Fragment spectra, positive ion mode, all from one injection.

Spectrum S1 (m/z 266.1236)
**++, 10-40%** 178.086 127.076 [C7H11O2+] 152.071 [C8H10NO2+] 81.071 [C6H9+] 97.029 [C5H5O2+] 168.066 [C8H10NO3+ (loss of C2H10O4)] 91.055 [C7H7+] 109.065 [C7H9O+] 177.055 [C10H9O3+ (loss of H11NO4)] 162.077 [C6H12NO4+]
**+++, above 40% of base peak** 231.086 [C10H15O6+ (loss of H2O + NH3)] 87.008 [C3H3O3+] 105.019 [C3H5O4+] 206.081
Result: Best ion formula, uncertain: C10H20NO7+. CE 27.5.

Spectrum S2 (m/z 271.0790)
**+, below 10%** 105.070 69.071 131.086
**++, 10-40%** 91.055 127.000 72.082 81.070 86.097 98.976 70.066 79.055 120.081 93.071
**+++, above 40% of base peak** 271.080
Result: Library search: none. No confident formula. Fragments with one fitting formula: 131.086 C10H11+, 120.081 C8H10N+, 105.070 C8H9+, 93.071 C7H9+, 91.055 C7H7+, 81.070 C6H9+, 79.055 C6H7+. CE 27.5.

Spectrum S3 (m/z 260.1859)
**++, 10-40%** 172.943 56.966 213.969 195.959 190.954 95.050 [C6H7O+] 154.932 88.076 91.055 [C7H7+] 67.055 [C5H7+]
**+++, above 40% of base peak** 211.133 [C12H19O3+ (loss of CH7NO)] 193.123 [C12H17O2+ (loss of CH9NO2)] 81.034 [C5H5O+] 225.149 [C13H21O3+ (loss of H2O + NH3)]
Result: Best ion formula, uncertain: C13H26NO4+. CE 27.5.

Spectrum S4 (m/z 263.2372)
**++, 10-40%** 245.227 [C18H29+ (loss of H2O)] 93.070 [C7H9+] 79.055 [C6H7+] 121.101 [C9H13+] 69.071 [C5H9+] 123.117 [C9H15+] 91.055 [C7H7+] 55.055 [C4H7+] 107.086 [C8H11+]
**+++, above 40% of base peak** 81.071 [C6H9+] 95.086 [C7H11+] 263.237 [precursor] 67.055 [C5H7+] 109.102 [C8H13+]
Result: Ion formula C18H31O+; adduct and structure open. Class: Fatty Acyls. CE 27.5.

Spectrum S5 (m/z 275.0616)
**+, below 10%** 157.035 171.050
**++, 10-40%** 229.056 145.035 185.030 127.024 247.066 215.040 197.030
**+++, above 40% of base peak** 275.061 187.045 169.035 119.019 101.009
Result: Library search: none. No confident formula. Losses from the precursor: CO to 247.066, CH2O2 to 229.056, C2H4O2 to 215.040. CE 27.5.

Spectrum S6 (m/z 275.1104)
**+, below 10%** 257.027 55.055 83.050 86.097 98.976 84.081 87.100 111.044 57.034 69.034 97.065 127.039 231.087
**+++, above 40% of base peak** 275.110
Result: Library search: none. No confident formula. Fragments with one fitting formula: 111.044 C6H7O2+, 97.065 C6H9O+, 86.097 C5H12N+, 84.081 C5H10N+, 83.050 C5H7O+. CE 27.5.

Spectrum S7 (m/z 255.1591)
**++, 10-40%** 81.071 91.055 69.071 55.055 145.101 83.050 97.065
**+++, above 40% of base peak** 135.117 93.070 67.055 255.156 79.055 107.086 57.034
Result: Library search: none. No confident formula. Fragments with one fitting formula: 135.117 C10H15+, 107.086 C8H11+, 97.065 C6H9O+, 93.070 C7H9+, 91.055 C7H7+, 83.050 C5H7O+, 81.071 C6H9+, 79.055 C6H7+. CE 27.5.

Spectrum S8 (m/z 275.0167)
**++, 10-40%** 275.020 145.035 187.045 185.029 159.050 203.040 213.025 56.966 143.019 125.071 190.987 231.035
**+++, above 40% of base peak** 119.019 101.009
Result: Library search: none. No confident formula. CE 27.5.

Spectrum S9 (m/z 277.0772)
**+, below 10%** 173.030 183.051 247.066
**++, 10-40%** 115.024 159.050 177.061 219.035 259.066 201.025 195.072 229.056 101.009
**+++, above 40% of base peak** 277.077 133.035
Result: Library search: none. No confident formula. Losses from the precursor: H2O to 259.066, CH2O to 247.066, C6H10O5 to 115.024. CE 27.5.

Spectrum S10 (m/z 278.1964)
**++, 10-40%** 97.065 [C6H9O+] 193.123 [C12H17O2+ (loss of CH11NO3)] 230.212 149.096 [C10H13O+] 91.055 [C7H7+] 132.102 67.055 [C5H7+] 81.034 [C5H5O+] 260.100 58.066 216.074
**+++, above 40% of base peak** 211.133 [C12H19O3+ (loss of CH9NO2)] 186.185 [C11H24NO+ (loss of C2H4O4)] 88.076
Result: Best ion formula, uncertain: C13H28NO5+. CE 27.5.

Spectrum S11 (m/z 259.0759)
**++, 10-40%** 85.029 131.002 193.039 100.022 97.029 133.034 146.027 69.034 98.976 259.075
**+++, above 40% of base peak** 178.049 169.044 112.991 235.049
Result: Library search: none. No confident formula. Fragments with one fitting formula: 97.029 C5H5O2+, 85.029 C4H5O2+. CE 27.5.

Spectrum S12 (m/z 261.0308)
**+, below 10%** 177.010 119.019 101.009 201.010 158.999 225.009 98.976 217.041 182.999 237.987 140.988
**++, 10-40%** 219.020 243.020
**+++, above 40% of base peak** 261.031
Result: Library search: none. Tentative formulas, best first: C12H6FN2O4+ (score 0.18, explains 52%); C10H10N2NaO3S+ (score 0.13, explains 72%). Losses from the precursor: H2O to 243.020, C2H2O to 219.020, CO2 to 217.041, C2H4O2 to 201.010. CE 27.5.

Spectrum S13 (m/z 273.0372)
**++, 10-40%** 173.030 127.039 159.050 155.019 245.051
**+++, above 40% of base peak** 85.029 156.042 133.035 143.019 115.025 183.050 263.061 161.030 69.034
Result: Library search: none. No confident formula. Fragments with one fitting formula: 127.039 C6H7O3+, 85.029 C4H5O2+. CE 27.5.

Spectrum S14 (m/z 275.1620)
**++, 10-40%** 133.102 [C10H13+] 257.190 81.071 [C6H9+] 147.117 [C11H15+] 93.071 [C7H9+] 79.055 [C6H7+] 107.086 [C8H11+] 145.101 [C11H13+] 67.055 [C5H7+] 55.055 [C4H7+]
**+++, above 40% of base peak** 275.162 [precursor] 105.070 [C8H9+] 91.055 [C7H7+] 119.086 [C9H11+]
Result: Best ion formula, uncertain: C15H24NaO3+. The call may need more than this one scan. CE 27.5.

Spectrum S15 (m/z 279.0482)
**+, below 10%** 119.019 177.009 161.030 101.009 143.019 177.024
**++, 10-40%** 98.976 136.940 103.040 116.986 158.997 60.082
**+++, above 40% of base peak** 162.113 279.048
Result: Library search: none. No confident formula. Fragments with one fitting formula: 103.040 C4H7O3+. CE 27.5.

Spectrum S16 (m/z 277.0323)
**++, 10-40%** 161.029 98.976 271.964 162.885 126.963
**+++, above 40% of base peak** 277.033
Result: Likely inorganic or metal-containing ion. CE 27.5.

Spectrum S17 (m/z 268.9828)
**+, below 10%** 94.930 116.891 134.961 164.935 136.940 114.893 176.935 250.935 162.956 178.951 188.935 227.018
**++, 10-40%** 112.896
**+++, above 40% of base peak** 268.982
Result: Likely inorganic or metal-containing ion. CE 27.5.

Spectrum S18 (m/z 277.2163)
**++, 10-40%** 95.086 [C7H11+] 123.117 [C9H15+] 217.159 [C15H21O+ (loss of C3H8O)] 215.071 105.070 [C8H9+] 97.065 [C6H9O+] 81.071 [C6H9+] 119.086 [C9H11+] 259.205 [C18H27O+ (loss of H2O)]
**+++, above 40% of base peak** 193.050 277.216 [precursor] 99.081 [C6H11O+] 85.065 [C5H9O+] 161.096 [C11H13O+]
Result: Ion formula C18H29O2+; adduct and structure open. CE 27.5.

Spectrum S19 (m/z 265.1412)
**+, below 10%** 95.086 [C7H11+] 81.071 [C6H9+] 109.102 [C8H13+] 67.055 [C5H7+] 91.055 [C7H7+] 133.101 [C10H13+] 79.055 [C6H7+] 56.966 95.050 [C6H7O+] 105.070 [C8H9+] 55.055 [C4H7+] 85.065 [C5H9O+] 119.086 [C9H11+]
**+++, above 40% of base peak** 265.141 [precursor]
Result: C13H22NaO4+; most likely C13H22O4 as [M+Na]+. No structure assigned. CE 27.5.

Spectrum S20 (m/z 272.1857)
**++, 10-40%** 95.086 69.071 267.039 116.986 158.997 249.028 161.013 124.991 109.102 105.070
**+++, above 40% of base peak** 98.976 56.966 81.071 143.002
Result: C14H26NO4+; most likely C14H22O4 as [M+NH4]+. No structure assigned. Much of the strong signal is not assigned to this ion. CE 27.5.

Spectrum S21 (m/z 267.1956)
**+, below 10%** 105.070 [C8H9+]
**++, 10-40%** 79.055 [C6H7+] 107.086 [C8H11+] 119.086 [C9H11+] 93.071 [C7H9+] 95.086 [C7H11+] 67.055 [C5H7+] 133.101 [C10H13+] 55.055 [C4H7+] 91.055 [C7H7+] 121.101 [C9H13+]
**+++, above 40% of base peak** 81.071 [C6H9+] 235.169 [C15H23O2+ (loss of CH4O)] 109.065 [C7H9O+]
Result: Tentatively the lipid FA 15:3;O methyl ester (C16H26O3, [M+H]+). CE 27.5.

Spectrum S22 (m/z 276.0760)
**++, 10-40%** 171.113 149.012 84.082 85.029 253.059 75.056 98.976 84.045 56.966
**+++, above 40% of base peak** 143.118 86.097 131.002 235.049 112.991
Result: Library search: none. No confident formula. Fragments with one fitting formula: 171.113 C8H15N2O2+, 143.118 C7H15N2O+, 86.097 C5H12N+, 85.029 C4H5O2+, 84.082 C5H10N+, 84.045 C4H6NO+. CE 27.5.

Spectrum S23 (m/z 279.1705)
**+, below 10%** 86.097 [C5H12N+] 279.170 [precursor] 57.071 [C4H9+] 103.055 [C8H7+] 132.102 233.165 121.029 93.070 81.071 98.976 91.055 67.055
**+++, above 40% of base peak** 120.081 [C8H10N+] 149.023 [C8H5O3+]
Result: [M+H]+ of C15H22N2O3; a weak lead is H-Ile-Phe, CCC(C)C(N)C(=O)NC(Cc1ccccc1)C(=O)O or something close to it. Class: Carboxylic acids and derivatives. CE 27.5.
Structure candidates for C15H22N2O3 [M+H]+, most likely first: 0.12 H-Leu-Phe-OH, CC(C)CC(N)C(=O)NC(Cc1ccccc1)C(=O)O | 0.06 H-Phe-Leu-OH, CC(C)CC(NC(=O)C(N)Cc1ccccc1)C(=O)O | 0.05 H-Ile-Phe, CCC(C)C(N)C(=O)NC(Cc1ccccc1)C(=O)O | 0.03 Phenylalanylisoleucine, CCC(C)C(NC(=O)C(N)Cc1ccccc1)C(=O)O | 0.74 something else

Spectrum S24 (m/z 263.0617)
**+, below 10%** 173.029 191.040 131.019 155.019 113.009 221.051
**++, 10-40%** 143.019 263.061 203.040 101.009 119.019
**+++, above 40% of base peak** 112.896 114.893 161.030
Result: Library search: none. No confident formula. Losses from the precursor: C2H4O2 to 203.040, C6H10O5 to 101.009. CE 27.5.

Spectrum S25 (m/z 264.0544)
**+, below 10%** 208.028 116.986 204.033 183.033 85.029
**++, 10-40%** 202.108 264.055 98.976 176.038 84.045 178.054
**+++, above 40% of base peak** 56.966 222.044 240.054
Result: Likely calcium adduct ion: CaC11H14NO4+. CE 27.5.

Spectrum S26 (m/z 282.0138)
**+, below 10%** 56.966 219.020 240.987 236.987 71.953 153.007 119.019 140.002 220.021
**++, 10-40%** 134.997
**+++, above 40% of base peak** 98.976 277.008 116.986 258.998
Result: Likely calcium adduct ion: CaC6H12NO9+. CE 27.5.

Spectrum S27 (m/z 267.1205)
**+, below 10%** 185.165 81.071 [C6H9+] 55.055 [C4H7+] 249.110 [C12H18NaO4+ (loss of H2O)] 56.966 98.976 105.070 [C8H9+] 95.086 [C7H11+] 67.055 [C5H7+] 93.070 [C7H9+] 79.055 [C6H7+]
**++, 10-40%** 100.113 209.079 [C9H14NaO4+ (loss of C3H6O)]
**+++, above 40% of base peak** 267.120 [precursor]
Result: Best ion formula, uncertain: C12H20NaO5+. The call may need more than this one scan. CE 27.5.

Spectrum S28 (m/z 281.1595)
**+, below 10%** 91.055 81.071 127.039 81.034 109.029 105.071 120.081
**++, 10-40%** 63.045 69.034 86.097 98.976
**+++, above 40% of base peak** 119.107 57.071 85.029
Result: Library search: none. No confident formula. Losses from the precursor: C6H10O5 to 119.107. Fragments with one fitting formula: 120.081 C8H10N+, 119.107 C6H15O2+, 105.071 C8H9+, 91.055 C7H7+, 86.097 C5H12N+, 85.029 C4H5O2+, 81.071 C6H9+, 81.034 C5H5O+. CE 27.5.

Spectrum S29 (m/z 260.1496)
**++, 10-40%** 72.082 [C4H10N+] 86.097 [C5H12N+] 170.081 [C8H12NO3+ (loss of C4H10O2)] 143.118 68.050 [C4H6N+] 128.071 [C6H10NO2+] 147.077 147.113 129.103 152.071 95.050 [C6H7O+]
**+++, above 40% of base peak** 188.092 [C8H14NO4+ (loss of C4H8O)] 260.149 [precursor] 84.081 [C5H10N+]
Result: C12H22NO5+; most likely C12H21NO5 as [M+H]+. No structure assigned. CE 27.5.

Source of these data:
Species named by the depositors: Calystegia hederacea
Mass spectrometer: Q Exactive
Study: Reference metabolome of Calystegia hederacea, several tissues, redundant spectra removed
